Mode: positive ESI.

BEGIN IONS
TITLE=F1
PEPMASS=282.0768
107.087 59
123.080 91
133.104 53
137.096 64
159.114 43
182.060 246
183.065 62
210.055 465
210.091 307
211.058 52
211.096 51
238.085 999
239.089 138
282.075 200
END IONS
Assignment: Likely formula C16H11NO4 ([M+H]+, ion C16H12NO4+). Retention 31 s.
Peaks:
- 282.075 precursor
- 238.085 C15H12NO2+
- 210.091 C14H12NO+
- 210.055 C13H8NO2+
- 182.060 C12H8NO+

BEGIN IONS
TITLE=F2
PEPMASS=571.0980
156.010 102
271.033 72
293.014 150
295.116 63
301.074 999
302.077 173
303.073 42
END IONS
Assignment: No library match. Ranked ion formulas (unconfirmed): C25H25NaO12P+ (100% of fragment height). Retention 152 s.

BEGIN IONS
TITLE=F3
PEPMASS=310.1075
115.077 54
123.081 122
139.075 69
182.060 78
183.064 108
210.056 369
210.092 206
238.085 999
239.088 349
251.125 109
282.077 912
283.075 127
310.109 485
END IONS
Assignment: Tentative composition C18H16NO4+. Retention 156 s.
Peaks:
- 310.109 precursor
- 282.077 C16H12NO4+
- 238.085 C15H12NO2+
- 210.092 C14H12NO+
- 210.056 C13H8NO2+
- 182.060 C12H8NO+
- 139.075 C8H11O2+

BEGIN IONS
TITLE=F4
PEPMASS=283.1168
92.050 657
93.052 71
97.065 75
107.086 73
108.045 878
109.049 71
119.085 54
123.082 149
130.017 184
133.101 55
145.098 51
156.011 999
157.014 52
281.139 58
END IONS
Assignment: Tentative composition C14H19O6+. Another ion of the same compound would help confirm this. Some main peaks are unassigned, so the spectrum may be mixed. Retention 167 s.

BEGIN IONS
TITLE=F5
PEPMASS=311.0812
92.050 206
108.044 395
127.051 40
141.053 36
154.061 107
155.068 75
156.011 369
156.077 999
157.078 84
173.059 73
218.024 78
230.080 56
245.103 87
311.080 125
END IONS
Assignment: [M+H]+ of C12H14N4O4S, probably Sulfadimethoxine, COc1cc(NS(=O)(=O)c2ccc(N)cc2)nc(OC)n1. Retention 202 s.
Peaks:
- 311.080 precursor
- 245.103 C12H13N4O2+
- 218.024 C6H8N3O4S+ (piece *S(=O)(=O)Nc1cc(OC)nc(OC)n1)
- 156.077 C6H10N3O2+ (piece *Nc1cc(OC)nc(OC)n1)
- 156.011 C6H6NO2S+ (piece *S(=O)(=O)c1ccc(N)cc1)
- 154.061 C6H8N3O2+ (piece *Nc1cc(OC)nc(OC)n1)
- 127.051 C5H7N2O2+
- 108.044 C6H6NO+
- 92.050 C6H6N+ (piece *c1ccc(N)cc1)
Candidates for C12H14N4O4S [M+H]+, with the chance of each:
- Sulfadimethoxine, COc1cc(NS(=O)(=O)c2ccc(N)cc2)nc(OC)n1, p=0.79
- sulphamoprine, COc1cc(OC)nc(NS(=O)(=O)c2ccc(N)cc2)n1, p=0.09
- Sulfadoxine, COc1ncnc(NS(=O)(=O)c2ccc(N)cc2)c1OC, p=0.05
- none of these, p=0.07

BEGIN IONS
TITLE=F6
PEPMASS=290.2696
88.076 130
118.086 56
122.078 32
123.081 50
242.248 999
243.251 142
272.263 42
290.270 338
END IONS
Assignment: Likely formula C16H35NO3 ([M+H]+, ion C16H36NO3+). Likely class: Organonitrogen compounds. Retention 245 s.
Peaks:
- 290.270 precursor
- 242.248 C15H32NO+
- 118.086 C5H12NO2+
- 88.076 C4H10NO+
Candidates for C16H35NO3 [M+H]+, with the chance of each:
- N,N-bis(2-hydroxyethyl)dodecan-1-amine oxide, CCCCCCCCCCCC[N+]([O-])(CCO)CCO, p=0.46
- none of these, p=0.54

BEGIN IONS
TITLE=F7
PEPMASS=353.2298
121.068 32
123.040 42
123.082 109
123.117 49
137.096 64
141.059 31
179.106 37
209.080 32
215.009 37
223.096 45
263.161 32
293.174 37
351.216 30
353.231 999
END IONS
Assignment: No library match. No formula scored well. Fragments with one fitting formula: 137.096 C9H13O+, 123.117 C9H15+. Retention 257 s.

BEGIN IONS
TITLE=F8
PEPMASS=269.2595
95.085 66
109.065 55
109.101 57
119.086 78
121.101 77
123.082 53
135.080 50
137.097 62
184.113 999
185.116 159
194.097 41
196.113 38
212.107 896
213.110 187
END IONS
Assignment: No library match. No formula scored well. Fragments with one fitting formula: 109.101 C8H13+. Retention 265 s.

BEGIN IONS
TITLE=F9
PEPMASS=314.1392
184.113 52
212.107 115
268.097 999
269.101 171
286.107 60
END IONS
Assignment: [M+H]+ of C18H19NO4, probably Coumarin 314, CCOC(=O)c1cc2cc3c4c(c2oc1=O)CCCN4CCC3. Retention 268 s.
Peaks:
- 286.107 C16H16NO4+
- 268.097 C16H14NO3+
- 212.107 C14H14NO+
- 184.113 C13H14N+
Candidates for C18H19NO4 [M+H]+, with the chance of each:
- Coumarin 314, CCOC(=O)c1cc2cc3c4c(c2oc1=O)CCCN4CCC3, p=0.89
- none of these, p=0.11

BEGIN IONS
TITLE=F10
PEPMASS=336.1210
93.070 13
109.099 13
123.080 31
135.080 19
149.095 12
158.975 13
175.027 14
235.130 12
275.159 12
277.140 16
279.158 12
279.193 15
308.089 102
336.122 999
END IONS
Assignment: [M+Na]+ of C18H19NO4, probably Coumarin 314, CCOC(=O)c1cc2cc3c4c(c2oc1=O)CCCN4CCC3. Likely class: Coumarins and derivatives. Another ion of the same compound would help confirm this. Retention 271 s.
Peaks:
- 336.122 precursor
- 308.089 C16H15NNaO4+
- 149.095 C10H13O+
- 135.080 C9H11O+
- 93.070 C7H9+

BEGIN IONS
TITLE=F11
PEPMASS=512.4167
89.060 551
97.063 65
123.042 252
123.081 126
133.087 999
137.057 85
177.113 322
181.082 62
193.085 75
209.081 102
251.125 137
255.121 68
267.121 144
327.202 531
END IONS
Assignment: Tentative composition C26H58NO8+. Retention 332 s.
Peaks:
- 327.202 C14H31O8+
- 133.087 C6H13O3+
- 97.063 C6H9O+
- 89.060 C4H9O2+

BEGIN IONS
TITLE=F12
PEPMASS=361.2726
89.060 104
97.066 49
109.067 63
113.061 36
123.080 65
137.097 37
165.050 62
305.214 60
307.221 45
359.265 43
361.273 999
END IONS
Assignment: Tentative composition C23H37O3+. A better scan would help confirm this. Retention 335 s.

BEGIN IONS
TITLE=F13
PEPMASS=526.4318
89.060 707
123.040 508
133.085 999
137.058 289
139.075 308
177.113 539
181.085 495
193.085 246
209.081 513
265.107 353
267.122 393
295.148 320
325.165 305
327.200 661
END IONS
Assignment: Tentative composition C27H60NO8+. This spectrum alone may not be enough to confirm it. Retention 348 s.

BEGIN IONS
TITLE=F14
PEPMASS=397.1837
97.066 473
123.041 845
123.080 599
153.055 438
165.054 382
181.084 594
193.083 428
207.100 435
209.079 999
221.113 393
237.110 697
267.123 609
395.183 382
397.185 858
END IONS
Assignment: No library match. Ranked ion formulas (unconfirmed): C18H30NaO8+ (83% of fragment height). Fragments with one fitting formula: 97.066 C6H9O+. Retention 368 s.

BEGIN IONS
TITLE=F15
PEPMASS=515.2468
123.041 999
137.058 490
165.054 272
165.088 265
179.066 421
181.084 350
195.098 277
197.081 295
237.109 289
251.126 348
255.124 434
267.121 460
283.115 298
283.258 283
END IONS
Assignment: Tentative composition C21H35N6O9+. This spectrum alone may not be enough to confirm it. Retention 372 s.
Peaks:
- 283.258 C14H31N6+
- 165.088 C6H9N6+

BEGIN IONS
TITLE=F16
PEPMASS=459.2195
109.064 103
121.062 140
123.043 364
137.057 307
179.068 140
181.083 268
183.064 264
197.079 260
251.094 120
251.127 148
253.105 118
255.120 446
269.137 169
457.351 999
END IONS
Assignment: Likely magnesium adduct ion: MgC16H38N3O8Cl+. Retention 382 s.

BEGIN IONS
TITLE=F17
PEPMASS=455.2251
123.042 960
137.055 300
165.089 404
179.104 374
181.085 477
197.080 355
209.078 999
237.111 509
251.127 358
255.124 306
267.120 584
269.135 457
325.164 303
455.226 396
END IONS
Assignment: Tentative composition C21H36NaO9+. This spectrum alone may not be enough to confirm it. Retention 388 s.
Peaks:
- 455.226 precursor
- 269.135 C12H22NaO5+
- 179.104 C9H16NaO2+
- 165.089 C8H14NaO2+

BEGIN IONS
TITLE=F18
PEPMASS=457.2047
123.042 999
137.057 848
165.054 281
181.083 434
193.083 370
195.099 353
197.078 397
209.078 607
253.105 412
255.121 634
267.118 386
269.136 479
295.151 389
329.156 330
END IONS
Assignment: Likely formula C20H34O10 ([M+Na]+, ion C20H34NaO10+). A better scan would help confirm this. Retention 404 s.
Peaks:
- 295.151 C14H24NaO5+

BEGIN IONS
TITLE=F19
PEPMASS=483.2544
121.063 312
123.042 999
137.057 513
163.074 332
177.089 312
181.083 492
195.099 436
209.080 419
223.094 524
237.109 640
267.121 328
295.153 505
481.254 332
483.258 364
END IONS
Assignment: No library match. No formula scored well. Retention 408 s.

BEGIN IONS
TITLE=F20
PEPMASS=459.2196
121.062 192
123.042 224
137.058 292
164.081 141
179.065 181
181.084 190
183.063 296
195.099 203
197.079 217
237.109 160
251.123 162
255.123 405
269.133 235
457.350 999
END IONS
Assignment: Likely magnesium adduct ion: MgC16H38N3O8Cl+. Retention 423 s.

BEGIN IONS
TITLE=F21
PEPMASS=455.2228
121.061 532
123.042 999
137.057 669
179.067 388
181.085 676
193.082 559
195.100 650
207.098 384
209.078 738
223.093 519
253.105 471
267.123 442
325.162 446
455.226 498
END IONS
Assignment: Likely formula C21H36O9 ([M+Na]+, ion C21H36NaO9+). A better scan would help confirm this. Retention 433 s.
Peaks:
- 455.226 precursor
- 223.093 C10H16NaO4+
- 207.098 C10H16NaO3+

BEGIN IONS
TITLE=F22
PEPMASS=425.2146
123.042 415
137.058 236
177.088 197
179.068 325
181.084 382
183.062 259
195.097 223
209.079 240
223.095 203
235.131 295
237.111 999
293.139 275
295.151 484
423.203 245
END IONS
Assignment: Likely formula C20H34O8 ([M+Na]+, ion C20H34NaO8+). Retention 504 s.
Peaks:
- 295.151 C14H24NaO5+
- 177.088 C9H14NaO2+

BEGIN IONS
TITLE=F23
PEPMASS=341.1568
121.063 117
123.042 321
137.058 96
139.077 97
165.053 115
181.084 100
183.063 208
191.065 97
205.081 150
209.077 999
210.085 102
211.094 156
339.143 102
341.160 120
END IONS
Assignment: Likely formula C15H26O7 ([M+Na]+, ion C15H26NaO7+). A better scan would help confirm this. Retention 519 s.

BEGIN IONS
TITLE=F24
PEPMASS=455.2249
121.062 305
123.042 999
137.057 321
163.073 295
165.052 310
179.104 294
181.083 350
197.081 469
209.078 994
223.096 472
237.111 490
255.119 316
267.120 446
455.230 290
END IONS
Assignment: Likely formula C21H36O9 ([M+Na]+, ion C21H36NaO9+). A better scan would help confirm this. Retention 538 s.
Peaks:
- 223.096 C12H15O4+
- 179.104 C9H16NaO2+
- 163.073 C8H12NaO2+

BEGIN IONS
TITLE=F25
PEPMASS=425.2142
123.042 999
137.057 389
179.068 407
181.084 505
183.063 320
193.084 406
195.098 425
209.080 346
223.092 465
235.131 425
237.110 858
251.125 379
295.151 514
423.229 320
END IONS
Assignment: Likely formula C20H34O8 ([M+Na]+, ion C20H34NaO8+). Retention 541 s.
Peaks:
- 251.125 C12H20NaO4+
- 223.092 C10H16NaO4+

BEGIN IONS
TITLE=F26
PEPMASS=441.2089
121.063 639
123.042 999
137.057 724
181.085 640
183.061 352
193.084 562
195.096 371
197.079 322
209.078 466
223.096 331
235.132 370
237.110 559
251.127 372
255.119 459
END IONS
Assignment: Likely formula C20H34O9 ([M+Na]+, ion C20H34NaO9+). A better scan would help confirm this. Retention 542 s.
Peaks:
- 223.096 C12H15O4+

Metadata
Acquired on: impact HD
Preparation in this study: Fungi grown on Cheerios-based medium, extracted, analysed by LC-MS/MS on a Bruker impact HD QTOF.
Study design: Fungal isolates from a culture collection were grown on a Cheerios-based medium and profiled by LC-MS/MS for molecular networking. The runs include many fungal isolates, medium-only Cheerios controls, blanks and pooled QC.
This injection: method: LC-MS/MS, Bruker impact HD; run type: pooled QC
Project: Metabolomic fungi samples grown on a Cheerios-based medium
Tags: Metabolomic, fungi, Microbes, Cheerios
